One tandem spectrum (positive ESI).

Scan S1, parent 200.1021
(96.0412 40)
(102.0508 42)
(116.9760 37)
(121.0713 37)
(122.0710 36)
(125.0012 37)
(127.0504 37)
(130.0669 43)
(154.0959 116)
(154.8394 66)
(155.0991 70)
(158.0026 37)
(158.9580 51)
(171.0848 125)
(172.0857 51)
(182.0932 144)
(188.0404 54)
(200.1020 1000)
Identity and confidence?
Tentative composition C8H14N3O3+. This spectrum alone may not be enough to confirm it. Retention 0.5 min.

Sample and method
Organism: Homo sapiens
Mass spectrometer: maXis
Study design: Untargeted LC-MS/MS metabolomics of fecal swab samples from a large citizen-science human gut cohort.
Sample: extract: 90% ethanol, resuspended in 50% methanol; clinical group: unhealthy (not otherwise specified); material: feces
Study: AmericanGut3K dataset
MassIVE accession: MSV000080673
